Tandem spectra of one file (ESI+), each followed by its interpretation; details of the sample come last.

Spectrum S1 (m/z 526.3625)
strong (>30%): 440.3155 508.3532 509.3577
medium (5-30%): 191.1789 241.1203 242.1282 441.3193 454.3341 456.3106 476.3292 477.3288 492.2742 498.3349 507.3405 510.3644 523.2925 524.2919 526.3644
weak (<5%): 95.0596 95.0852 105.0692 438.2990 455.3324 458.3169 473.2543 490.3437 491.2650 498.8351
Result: Neutral losses: H2O to 508.3532. Tentative formulas, best first: C31H48N3O4+ (score 0.67, explains 72%). Top candidate: [M+H]+ of C31H47N3O4. Under C31H48N3O4+: main product ions: 508.3532 C31H46N3O3+, 498.3349 C29H44N3O4+, 476.3292 C30H42N3O2+, 456.3106 C28H42NO4+, 454.3341 C29H44NO3+, 440.3155 C28H42NO3+, 242.1282 C14H16N3O+, 105.0692 C8H9+, 95.0852 C7H11+, 95.0596 C5H7N2+. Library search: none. Observed at 8.4 min.

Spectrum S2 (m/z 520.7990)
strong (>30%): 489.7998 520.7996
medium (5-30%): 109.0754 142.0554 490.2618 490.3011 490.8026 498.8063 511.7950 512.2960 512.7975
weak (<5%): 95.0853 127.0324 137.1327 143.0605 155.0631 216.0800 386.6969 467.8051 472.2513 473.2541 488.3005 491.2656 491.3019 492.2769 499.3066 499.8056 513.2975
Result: Small ions: 109.0754 C6H9N2+, 95.0853 C7H11+. Formula: undetermined. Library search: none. Observed at 8.4 min.

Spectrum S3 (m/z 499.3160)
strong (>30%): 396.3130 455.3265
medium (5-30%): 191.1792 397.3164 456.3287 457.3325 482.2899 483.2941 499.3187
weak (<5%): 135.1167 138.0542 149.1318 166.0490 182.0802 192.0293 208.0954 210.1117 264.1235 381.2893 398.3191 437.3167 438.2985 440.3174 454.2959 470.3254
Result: Neutral losses: NH3 to 482.2899, CO2 to 455.3265. Tentative formulas, best first: C29H43N2O5+ (score 0.67, explains 85%); C26H47N2O5S+ (score 0.12, explains 81%). Top candidate: [M+NH4]+ of C29H39NO5. Under C29H43N2O5+: fragment formulas: 482.2899 C29H40NO5+, 455.3265 C28H43N2O3+, 454.2959 C28H40NO4+. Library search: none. Observed at 8.3 min.

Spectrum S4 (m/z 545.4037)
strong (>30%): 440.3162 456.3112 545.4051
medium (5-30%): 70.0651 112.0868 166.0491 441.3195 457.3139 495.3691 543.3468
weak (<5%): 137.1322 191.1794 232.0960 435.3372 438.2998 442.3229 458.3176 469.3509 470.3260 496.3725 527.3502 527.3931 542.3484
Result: Small ions: 70.0651 C4H8N+. Tentative formulas, best first: C31H53N4O4+ (score 0.15, explains 86%). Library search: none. Observed at 8.2 min.

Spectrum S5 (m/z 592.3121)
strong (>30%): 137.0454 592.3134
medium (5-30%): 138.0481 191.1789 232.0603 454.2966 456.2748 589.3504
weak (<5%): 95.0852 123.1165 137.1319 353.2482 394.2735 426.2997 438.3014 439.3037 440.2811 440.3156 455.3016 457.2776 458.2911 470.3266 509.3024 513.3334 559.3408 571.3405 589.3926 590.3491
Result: Tentative formulas, best first: C31H46NO10+ (score 0.23, explains 76%). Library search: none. Observed at 8.4 min.

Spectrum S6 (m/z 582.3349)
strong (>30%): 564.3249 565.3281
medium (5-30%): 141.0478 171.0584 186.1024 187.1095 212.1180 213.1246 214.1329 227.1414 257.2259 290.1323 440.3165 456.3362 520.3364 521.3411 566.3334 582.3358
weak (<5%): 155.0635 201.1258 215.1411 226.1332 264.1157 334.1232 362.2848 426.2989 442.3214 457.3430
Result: Neutral losses: H2O to 564.3249. Tentative formulas, best first: C33H48N3O4S+ (score 0.19, explains 95%). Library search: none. Observed at 8.2 min.

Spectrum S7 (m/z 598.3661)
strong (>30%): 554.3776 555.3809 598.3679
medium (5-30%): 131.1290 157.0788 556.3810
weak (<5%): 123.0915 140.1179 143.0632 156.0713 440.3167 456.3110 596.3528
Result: Neutral losses: CO2 to 554.3776. Small ions: 131.1290 C5H15N4+. Formula: undetermined. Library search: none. Observed at 8.2 min.

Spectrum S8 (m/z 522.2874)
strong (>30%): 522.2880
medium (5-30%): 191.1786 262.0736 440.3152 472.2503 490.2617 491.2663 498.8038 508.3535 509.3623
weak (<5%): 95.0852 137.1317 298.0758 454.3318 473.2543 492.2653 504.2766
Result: Neutral losses: H2O to 504.2766, CH4O to 490.2617. Small ions: 95.0852 C7H11+. Formula: undetermined. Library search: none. Observed at 8.3 min.

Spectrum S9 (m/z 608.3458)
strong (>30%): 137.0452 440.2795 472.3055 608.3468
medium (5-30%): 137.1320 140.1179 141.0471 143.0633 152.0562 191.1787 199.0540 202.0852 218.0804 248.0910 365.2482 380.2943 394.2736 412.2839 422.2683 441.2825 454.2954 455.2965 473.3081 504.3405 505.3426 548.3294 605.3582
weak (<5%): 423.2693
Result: Small ions: 137.1320 C10H17+. Formula: undetermined. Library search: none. Observed at 8.2 min.

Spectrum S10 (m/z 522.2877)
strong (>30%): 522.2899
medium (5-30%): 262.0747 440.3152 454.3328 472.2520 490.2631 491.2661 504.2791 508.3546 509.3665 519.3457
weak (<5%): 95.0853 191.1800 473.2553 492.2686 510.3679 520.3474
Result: Neutral losses: H2O to 504.2791, CH4O to 490.2631. Small ions: 95.0853 C7H11+. Formula: undetermined. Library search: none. Observed at 8.3 min.

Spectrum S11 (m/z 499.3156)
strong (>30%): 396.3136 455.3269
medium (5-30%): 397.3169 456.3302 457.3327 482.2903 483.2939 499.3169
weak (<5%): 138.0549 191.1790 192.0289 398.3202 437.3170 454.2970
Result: Neutral losses: NH3 to 482.2903, CO2 to 455.3269. Tentative formulas, best first: C29H43N2O5+ (score 0.68, explains 87%); C26H47N2O5S+ (score 0.14, explains 83%). Top candidate: [M+NH4]+ of C29H39NO5. Under C29H43N2O5+: fragments: 482.2903 C29H40NO5+, 455.3269 C28H43N2O3+. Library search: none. Observed at 8.3 min.

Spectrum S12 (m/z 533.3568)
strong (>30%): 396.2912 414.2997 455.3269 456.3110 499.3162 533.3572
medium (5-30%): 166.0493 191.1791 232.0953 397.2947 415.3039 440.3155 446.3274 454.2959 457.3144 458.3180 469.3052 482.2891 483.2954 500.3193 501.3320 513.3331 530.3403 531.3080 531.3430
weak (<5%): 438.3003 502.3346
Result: Tentative composition C30H49N2O6+. Observed at 8.3 min.
Peaks: 166.0493 C8H8NO3+; 232.0953 C13H14NO3+; 396.2912 C26H38NO2+; 414.2997 C26H40NO3+; 438.3003 C28H40NO3+ (C2H9NO3 lost); 440.3155 C28H42NO3+ (C2H7NO3 lost); 446.3274 C27H44NO4+ (C3H5NO2 lost); 454.2959 C28H40NO4+ (C2H9NO2 lost); 455.3269 C28H43N2O3+ (C2H6O3 lost); 456.3110 C28H42NO4+ (C2H7NO2 lost); 469.3052 C28H41N2O4+ (C2H8O2 lost); 499.3162 C29H43N2O5+ (CH6O lost); 501.3320 C29H45N2O5+ (CH4O lost); 533.3572 C30H49N2O6+ (precursor)

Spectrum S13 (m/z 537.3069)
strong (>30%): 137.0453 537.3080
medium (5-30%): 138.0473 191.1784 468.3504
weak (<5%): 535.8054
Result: Tentative formulas, best first: C29H45O9+ (score 0.15, explains 75%). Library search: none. Observed at 8.2 min.

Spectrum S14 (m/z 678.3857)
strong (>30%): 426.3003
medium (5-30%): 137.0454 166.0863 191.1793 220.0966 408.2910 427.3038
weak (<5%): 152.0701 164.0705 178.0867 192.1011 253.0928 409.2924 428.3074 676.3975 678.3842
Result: Tentative formulas, best first: C36H56NO11+ (score 0.26, explains 92%). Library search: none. Observed at 8.2 min.

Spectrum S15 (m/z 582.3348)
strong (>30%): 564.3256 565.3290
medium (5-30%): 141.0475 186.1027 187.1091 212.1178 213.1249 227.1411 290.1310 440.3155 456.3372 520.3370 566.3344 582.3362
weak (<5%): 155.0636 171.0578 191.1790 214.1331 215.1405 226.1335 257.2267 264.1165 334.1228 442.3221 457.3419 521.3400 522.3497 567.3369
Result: Neutral losses: H2O to 564.3256. Tentative formulas, best first: C33H48N3O4S+ (score 0.13, explains 94%). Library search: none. Observed at 8.3 min.

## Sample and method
Organism or sample type: Hyrtios (sponge)
Setting: Solomon Islands
Material: frozen sponge tissue
Method: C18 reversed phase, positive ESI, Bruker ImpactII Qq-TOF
Extract: dichloromethane-methanol (1:1)
Study: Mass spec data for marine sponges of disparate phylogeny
Keywords: Marine sponge, Natural products
